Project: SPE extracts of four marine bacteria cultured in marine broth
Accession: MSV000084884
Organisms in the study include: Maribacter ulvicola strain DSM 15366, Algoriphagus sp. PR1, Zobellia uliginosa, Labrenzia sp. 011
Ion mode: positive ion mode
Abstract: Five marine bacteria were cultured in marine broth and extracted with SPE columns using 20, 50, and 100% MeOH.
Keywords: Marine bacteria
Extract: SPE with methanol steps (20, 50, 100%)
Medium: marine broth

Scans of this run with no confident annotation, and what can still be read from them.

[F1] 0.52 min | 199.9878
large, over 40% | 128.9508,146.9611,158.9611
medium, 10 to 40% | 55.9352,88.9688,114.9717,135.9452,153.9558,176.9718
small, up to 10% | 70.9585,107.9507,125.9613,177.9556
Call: Reads as inorganic or metal-containing ion. Estimated probability 0.80.

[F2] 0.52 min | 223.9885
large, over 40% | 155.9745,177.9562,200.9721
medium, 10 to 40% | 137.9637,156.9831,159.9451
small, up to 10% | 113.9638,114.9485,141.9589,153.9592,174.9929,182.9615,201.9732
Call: Reads as inorganic or metal-containing ion. Estimated probability 0.80.

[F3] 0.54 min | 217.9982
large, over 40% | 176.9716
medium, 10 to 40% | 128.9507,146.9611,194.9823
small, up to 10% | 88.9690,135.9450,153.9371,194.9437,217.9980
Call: Reads as inorganic or metal-containing ion. Estimated probability 0.80.

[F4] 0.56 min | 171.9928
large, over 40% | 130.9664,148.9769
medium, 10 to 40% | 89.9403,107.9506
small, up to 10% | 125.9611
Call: Reads as inorganic or metal-containing ion. Estimated probability 0.80.

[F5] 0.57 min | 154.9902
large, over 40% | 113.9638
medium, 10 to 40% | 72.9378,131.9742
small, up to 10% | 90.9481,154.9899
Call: Reads as inorganic or metal-containing ion. Estimated probability 0.80.

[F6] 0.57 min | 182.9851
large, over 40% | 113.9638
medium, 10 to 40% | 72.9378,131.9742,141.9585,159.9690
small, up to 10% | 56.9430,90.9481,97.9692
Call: Reads as inorganic or metal-containing ion. Estimated probability 0.80.

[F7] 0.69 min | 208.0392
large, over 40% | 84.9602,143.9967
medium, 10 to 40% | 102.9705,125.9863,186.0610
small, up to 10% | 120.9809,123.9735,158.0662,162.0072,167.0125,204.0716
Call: Reads as calcium adduct ion (CaC7H10N3O2+). Estimated probability 0.80.

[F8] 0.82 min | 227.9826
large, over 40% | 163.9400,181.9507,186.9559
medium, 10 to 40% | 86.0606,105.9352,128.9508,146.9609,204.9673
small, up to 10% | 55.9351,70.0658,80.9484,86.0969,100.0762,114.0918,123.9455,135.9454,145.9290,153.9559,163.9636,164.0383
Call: Reads as inorganic or metal-containing ion. Estimated probability 0.80.

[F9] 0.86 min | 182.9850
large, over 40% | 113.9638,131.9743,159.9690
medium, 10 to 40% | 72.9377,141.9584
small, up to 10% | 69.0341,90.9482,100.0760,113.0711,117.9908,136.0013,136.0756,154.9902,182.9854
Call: Reads as inorganic or metal-containing ion. Estimated probability 0.80.

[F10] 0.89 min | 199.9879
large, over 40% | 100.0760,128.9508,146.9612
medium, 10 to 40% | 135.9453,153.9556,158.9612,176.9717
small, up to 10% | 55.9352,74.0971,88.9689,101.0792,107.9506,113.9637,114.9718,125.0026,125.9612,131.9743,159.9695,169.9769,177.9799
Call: Reads as inorganic or metal-containing ion. Estimated probability 0.80.

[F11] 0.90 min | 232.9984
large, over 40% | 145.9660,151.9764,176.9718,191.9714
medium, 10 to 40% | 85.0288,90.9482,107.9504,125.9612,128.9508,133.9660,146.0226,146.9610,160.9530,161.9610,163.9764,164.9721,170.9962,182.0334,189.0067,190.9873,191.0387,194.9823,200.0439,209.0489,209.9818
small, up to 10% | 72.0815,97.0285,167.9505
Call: Reads as inorganic or metal-containing ion. Estimated probability 0.65.

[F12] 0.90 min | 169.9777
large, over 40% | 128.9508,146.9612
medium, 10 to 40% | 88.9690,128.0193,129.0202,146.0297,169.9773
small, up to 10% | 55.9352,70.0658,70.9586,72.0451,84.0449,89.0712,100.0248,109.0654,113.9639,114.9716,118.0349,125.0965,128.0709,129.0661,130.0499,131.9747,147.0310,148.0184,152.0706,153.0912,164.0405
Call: Reads as iron adduct ion (FeC4H6N2O2+). Estimated probability 0.96.

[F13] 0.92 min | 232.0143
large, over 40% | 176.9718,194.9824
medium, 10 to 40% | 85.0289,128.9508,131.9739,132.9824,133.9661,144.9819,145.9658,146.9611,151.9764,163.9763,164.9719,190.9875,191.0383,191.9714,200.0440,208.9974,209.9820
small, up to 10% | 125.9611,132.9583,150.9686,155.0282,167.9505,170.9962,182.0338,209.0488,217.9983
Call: By mass alone: 85.0289 C4H5O2+.

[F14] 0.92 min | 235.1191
large, over 40% | 235.1187 [C11H15N4O2+ precursor]
medium, 10 to 40% | 110.0714 [C5H8N3+ (C6H7NO2 lost)],118.0864 [C5H12NO2+ (C6H3N3 lost)],208.0139
small, up to 10% | 57.0708,70.0657 [C4H8N+ (C7H7N3O2 lost)],73.0290,81.0338 [C5H5O+ (C6H10N4O lost)],97.0614,101.0601 [C5H9O2+ (C6H6N4 lost)],109.0286 [C6H5O2+ (C5H10N4 lost)],128.9509,138.0660,146.9614,148.9769,162.1025 [C9H12N3+ (C2H3NO2 lost)],166.0613 [C7H8N3O2+ (C4H7N lost)],166.9868,171.0758,176.9713,179.1057,190.0032,193.9301,194.9380,194.9807,207.1241 [C10H15N4O+ (CO lost)],212.9474
Call: Composition C11H15N4O2+; not identified further. Estimated probability 0.97.

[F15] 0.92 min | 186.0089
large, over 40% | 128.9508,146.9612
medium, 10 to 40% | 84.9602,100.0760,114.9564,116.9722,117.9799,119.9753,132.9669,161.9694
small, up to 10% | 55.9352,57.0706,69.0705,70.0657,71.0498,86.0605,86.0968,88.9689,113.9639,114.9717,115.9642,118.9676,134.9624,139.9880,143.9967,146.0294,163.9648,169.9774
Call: Reads as inorganic or metal-containing ion. Estimated probability 0.80.
